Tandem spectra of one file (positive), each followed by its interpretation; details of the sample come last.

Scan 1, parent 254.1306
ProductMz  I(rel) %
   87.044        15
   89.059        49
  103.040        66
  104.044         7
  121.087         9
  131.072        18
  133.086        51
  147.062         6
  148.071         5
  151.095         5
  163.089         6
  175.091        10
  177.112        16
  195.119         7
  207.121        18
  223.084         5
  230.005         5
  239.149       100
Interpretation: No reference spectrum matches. No formula scored well. Elutes at 1.9 min.

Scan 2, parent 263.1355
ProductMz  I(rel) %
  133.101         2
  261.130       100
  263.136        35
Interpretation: Ion formula probably C12H20N2NaO3+. This ion alone may not settle the call. Elutes at 1.9 min.

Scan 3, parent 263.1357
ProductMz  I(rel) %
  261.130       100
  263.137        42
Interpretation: Ion formula probably C12H20N2NaO3+. This ion alone may not settle the call. Elutes at 1.9 min.

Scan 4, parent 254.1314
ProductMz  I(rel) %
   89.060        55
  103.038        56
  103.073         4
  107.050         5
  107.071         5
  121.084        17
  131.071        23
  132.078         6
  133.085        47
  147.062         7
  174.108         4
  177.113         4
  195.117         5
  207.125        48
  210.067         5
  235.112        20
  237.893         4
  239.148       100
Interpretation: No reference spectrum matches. No formula scored well. Elutes at 1.9 min.

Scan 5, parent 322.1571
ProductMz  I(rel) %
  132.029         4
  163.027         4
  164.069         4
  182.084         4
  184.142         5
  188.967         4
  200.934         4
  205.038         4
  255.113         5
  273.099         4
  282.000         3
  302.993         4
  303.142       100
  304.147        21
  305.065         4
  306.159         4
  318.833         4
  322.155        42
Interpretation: Ion formula probably C19H20N3O2+. A better scan would help confirm this. Elutes at 2.0 min.

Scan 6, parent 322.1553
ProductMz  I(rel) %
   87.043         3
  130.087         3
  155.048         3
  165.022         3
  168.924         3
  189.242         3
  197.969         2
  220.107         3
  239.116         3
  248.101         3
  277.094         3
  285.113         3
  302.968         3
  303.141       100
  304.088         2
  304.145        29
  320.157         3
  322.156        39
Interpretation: Ion formula probably C19H20N3O2+. A better scan would help confirm this. Elutes at 2.0 min.

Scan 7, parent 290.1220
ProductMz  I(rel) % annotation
  124.078         4
  134.060        31 C8H8NO+
  135.064         3
  152.070       100 C8H10NO2+
  153.075         5
  290.120         5 C12H20NO7+ (precursor)
Interpretation: Ion formula probably C12H20NO7+. Elutes at 2.1 min.

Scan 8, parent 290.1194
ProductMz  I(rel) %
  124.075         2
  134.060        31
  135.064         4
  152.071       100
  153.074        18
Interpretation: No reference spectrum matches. Ranked ion formulas (unconfirmed): C10H21NNaO7+ (68% of fragment height). Elutes at 2.1 min.

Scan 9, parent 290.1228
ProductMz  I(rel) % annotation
   96.073         5
  124.073         8
  134.060        29 C8H8NO+
  135.064         8
  137.044         3
  145.105         3
  152.070       100 C8H10NO2+
  153.072        16
  154.073         5
  183.093         3
  187.062         4
  227.074         3
  229.056         4
  245.063         2
  248.017         3
  260.046         3
  285.122         4
Interpretation: Ion formula probably C12H20NO7+. Elutes at 2.1 min.

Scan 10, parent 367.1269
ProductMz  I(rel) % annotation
  127.899         2
  145.015         4
  189.044         7
  193.014         3
  205.032         2
  207.053        10 C10H9NO4+•
  233.065         2
  251.081        17 C15H11N2O2+
  251.978         2
  252.127         2
  277.098        19 C17H13N2O2+ loss of C3H6O3
  296.107         2
  321.122       100 C19H17N2O3+ loss of CH2O2
  322.114         9
  365.176         4
  367.131         3 C20H19N2O5+ (precursor)
Interpretation: Ion formula probably C20H19N2O5+. A better scan would help confirm this. Elutes at 2.2 min.

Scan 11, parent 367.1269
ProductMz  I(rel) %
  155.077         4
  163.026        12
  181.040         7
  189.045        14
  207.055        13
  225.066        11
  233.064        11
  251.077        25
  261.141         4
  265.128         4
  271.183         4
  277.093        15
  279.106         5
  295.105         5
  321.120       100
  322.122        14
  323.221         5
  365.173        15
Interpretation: Ion formula probably C20H19N2O5+. A better scan would help confirm this. Elutes at 2.2 min.

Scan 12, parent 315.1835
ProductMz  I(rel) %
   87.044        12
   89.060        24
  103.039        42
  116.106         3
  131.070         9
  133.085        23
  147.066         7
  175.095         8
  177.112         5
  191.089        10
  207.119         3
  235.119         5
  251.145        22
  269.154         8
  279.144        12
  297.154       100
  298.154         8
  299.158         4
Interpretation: Reads as magnesium adduct ion (MgC15H31O3S+). Elutes at 2.2 min.

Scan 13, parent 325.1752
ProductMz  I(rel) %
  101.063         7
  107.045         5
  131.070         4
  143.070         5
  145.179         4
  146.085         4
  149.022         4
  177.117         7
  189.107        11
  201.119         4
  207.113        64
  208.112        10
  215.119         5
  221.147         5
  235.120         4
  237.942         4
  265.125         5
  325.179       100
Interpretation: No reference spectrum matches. Ranked ion formulas (unconfirmed): C16H25N2O5+ (47% of fragment height). Small ions: 131.070 C6H11O3+. Elutes at 2.2 min.

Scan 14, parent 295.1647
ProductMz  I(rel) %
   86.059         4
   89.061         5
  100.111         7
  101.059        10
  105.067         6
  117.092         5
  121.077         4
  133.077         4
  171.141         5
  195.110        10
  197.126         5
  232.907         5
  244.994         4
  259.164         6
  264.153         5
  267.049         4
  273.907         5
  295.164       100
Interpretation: Ion formula probably C15H23N2O4+. A better scan would help confirm this. Elutes at 2.3 min.

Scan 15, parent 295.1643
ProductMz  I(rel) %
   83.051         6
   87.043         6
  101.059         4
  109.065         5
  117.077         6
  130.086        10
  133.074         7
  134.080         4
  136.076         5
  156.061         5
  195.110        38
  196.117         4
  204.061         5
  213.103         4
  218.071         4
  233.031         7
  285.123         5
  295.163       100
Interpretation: Ion formula probably C15H23N2O4+. A better scan would help confirm this. Elutes at 2.3 min.

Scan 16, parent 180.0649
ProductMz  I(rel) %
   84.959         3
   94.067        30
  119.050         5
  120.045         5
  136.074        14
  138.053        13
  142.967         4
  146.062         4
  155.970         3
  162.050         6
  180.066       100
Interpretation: Ion formula probably C9H10NO3+. A better scan would help confirm this. Elutes at 2.3 min.

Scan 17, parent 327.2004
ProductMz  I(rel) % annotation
   87.045         4
   89.060        89 C4H9O2+
   91.070         2
  107.073         4
  133.086       100
  134.088         9
  135.091         4
  151.095         3
  175.065         2
  177.111        29
  178.117         5
  221.134         5
  239.146        13
  240.132         2
  250.938         2
  283.174         5 C12H27O7+ loss of C2H4O
  284.181         6
  327.202        75 C14H31O8+ (precursor)
Interpretation: [M+H]+ of C14H30O8; best candidate, uncertain: heptaethylene glycol, OCCOCCOCCOCCOCCOCCOCCO. A better scan would help confirm this. Elutes at 2.3 min.
Chance of each structure for C14H30O8 [M+H]+: heptaethylene glycol, OCCOCCOCCOCCOCCOCCOCCO (0.54); something else (0.46)

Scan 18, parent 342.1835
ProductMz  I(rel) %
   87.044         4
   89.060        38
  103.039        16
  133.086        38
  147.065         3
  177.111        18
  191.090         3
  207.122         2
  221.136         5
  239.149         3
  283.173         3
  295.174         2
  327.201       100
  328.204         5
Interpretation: Reads as magnesium adduct ion (MgC18H28N3S+). Elutes at 2.4 min.

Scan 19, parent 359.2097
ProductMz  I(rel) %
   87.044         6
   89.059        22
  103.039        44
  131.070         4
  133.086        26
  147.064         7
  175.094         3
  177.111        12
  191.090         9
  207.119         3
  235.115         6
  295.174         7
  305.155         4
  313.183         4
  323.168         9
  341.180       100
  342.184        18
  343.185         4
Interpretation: Reads as magnesium adduct ion (MgC17H35O4S+). Elutes at 2.4 min.

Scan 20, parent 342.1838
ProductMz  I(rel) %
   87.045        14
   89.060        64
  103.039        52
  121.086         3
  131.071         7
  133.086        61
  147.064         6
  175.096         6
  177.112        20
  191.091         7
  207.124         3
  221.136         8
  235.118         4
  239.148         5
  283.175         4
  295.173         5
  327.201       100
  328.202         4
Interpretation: Reads as magnesium adduct ion (MgC18H28N3S+). Elutes at 2.4 min.

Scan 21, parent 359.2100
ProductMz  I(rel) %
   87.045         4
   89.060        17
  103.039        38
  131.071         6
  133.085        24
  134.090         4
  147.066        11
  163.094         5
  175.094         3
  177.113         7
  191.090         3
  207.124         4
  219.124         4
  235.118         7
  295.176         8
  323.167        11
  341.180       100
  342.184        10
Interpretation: Reads as magnesium adduct ion (MgC17H35O4S+). Elutes at 2.4 min.

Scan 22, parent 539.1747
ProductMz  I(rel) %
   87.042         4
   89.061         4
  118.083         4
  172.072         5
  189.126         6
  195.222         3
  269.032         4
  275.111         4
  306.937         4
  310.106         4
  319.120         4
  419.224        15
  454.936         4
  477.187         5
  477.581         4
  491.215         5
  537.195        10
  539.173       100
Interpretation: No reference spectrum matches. No formula scored well. Small ions: 89.061 C4H9O2+. Possible markers: 89.061 (polyethylene glycol unit). Elutes at 2.4 min.

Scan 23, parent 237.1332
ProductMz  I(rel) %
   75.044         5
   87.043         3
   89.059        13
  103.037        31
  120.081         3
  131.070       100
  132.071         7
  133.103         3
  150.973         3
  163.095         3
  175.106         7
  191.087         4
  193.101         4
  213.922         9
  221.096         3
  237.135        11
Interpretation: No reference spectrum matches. No formula scored well. Small ions: 89.059 C4H9O2+, 75.044 C3H7O2+. Elutes at 2.5 min.

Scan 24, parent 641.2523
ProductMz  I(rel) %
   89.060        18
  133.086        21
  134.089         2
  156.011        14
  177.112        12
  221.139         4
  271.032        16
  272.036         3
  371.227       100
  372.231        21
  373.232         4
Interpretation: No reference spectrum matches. No formula scored well. Small ions: 89.060 C4H9O2+. Possible markers: 89.060 (polyethylene glycol unit). Elutes at 2.5 min.

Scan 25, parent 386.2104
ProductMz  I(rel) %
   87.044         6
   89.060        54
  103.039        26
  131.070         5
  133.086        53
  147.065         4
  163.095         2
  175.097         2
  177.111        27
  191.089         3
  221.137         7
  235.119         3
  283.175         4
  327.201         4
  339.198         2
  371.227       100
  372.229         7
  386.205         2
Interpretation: Reads as magnesium adduct ion (MgC13H34N2O9+). Elutes at 2.5 min.

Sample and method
Sample origin: Homo sapiens
MS platform: maXis
Study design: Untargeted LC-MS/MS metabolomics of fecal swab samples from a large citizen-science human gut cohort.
Clinical group: unhealthy (not otherwise specified)
Extract: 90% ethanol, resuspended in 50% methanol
Material: feces
Dataset: AmericanGut3K dataset
